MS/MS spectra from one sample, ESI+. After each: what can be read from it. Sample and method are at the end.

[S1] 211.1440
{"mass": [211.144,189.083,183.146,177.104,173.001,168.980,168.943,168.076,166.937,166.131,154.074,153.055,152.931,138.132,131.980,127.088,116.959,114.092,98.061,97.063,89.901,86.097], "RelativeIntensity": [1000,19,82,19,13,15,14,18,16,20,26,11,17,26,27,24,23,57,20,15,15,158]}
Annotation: Tentatively Cyclo(proline-leucine), CC(C)CC1NC(=O)C2CCCN2C1=O or a related isomer (C11H18N2O2, [M+H]+). Observed at 11.3 min.

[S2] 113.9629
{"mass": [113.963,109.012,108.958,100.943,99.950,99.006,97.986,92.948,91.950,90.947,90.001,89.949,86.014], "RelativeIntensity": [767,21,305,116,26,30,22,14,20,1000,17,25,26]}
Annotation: Probably not a sample metabolite as such: iron adduct ion, FeC2H4NO+. A better scan would help confirm this. Observed at 12.7 min.

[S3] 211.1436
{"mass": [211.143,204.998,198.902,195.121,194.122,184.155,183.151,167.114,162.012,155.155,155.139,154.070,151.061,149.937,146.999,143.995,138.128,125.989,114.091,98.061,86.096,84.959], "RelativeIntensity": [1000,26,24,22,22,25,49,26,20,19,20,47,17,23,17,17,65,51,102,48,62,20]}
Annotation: [M+H]+ of C11H18N2O2: Cyclo(proline-leucine), CC(C)CC1NC(=O)C2CCCN2C1=O, or an isomer much like it. Observed at 13.0 min.

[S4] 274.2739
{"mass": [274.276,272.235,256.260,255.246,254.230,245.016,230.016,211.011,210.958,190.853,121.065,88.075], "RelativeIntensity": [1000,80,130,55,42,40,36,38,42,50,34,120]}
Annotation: The ion is C16H36NO2+. Observed at 11.5 min.

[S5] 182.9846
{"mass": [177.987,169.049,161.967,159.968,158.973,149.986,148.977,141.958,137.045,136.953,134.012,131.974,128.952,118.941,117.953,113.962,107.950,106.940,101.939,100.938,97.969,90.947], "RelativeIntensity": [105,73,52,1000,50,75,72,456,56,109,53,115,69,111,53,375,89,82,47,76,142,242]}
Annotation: Likely inorganic or metal-containing ion. Observed at 12.6 min.

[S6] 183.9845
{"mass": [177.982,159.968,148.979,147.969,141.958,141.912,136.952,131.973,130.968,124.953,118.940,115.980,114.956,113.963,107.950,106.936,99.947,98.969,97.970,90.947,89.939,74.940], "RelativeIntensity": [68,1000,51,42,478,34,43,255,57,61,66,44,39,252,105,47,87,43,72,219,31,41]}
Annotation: Likely inorganic or metal-containing ion. Observed at 12.8 min.

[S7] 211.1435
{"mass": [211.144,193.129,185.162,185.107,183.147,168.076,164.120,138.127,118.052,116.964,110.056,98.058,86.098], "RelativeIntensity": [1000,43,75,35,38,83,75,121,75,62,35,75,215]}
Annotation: The ion is C11H19N2O2+. A better scan would help confirm this. Observed at 11.9 min.

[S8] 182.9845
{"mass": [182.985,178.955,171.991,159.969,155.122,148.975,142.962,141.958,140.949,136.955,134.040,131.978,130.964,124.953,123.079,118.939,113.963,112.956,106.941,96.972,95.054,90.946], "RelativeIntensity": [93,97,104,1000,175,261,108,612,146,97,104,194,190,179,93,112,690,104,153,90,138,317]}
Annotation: Likely inorganic or metal-containing ion. Observed at 11.2 min.

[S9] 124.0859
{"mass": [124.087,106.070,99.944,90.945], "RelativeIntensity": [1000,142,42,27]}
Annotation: The ion is C6H10N3+. A better scan would help confirm this. Observed at 11.8 min.

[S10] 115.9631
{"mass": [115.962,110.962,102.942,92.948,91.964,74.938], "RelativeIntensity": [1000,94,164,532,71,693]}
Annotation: Likely inorganic or metal-containing ion. Observed at 12.1 min.

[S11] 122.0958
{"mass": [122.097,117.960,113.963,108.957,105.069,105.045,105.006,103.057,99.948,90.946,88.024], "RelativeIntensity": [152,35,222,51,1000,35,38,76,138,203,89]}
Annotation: The ion is C8H12N+. A better scan would help confirm this. Observed at 12.6 min.
Peak formulas, by exact mass: m/z 105.069 C8H9+ loss of NH3; m/z 122.097 C8H12N+ precursor

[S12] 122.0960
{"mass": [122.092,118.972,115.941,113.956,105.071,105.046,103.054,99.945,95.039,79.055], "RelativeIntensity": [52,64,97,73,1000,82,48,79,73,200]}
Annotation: The ion is C8H12N+. A better scan would help confirm this. Observed at 11.5 min.
Peak formulas, by exact mass: m/z 79.055 C6H7+ loss of C2H5N; m/z 105.071 C8H9+ loss of NH3

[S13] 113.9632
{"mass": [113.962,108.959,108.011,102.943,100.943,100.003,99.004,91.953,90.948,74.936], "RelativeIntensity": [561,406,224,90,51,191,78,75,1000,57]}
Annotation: Likely inorganic or metal-containing ion. Observed at 11.6 min.

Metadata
Species: Enterococcus faecium
MS platform: maXis 4G
Study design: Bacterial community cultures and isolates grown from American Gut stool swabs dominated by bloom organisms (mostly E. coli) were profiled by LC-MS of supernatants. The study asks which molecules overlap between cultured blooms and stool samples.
Material: culture supernatant
Medium: tryptic soy broth
Extract: solid-phase extraction, methanol eluate
Dataset: AMG Bloom Attack
Repository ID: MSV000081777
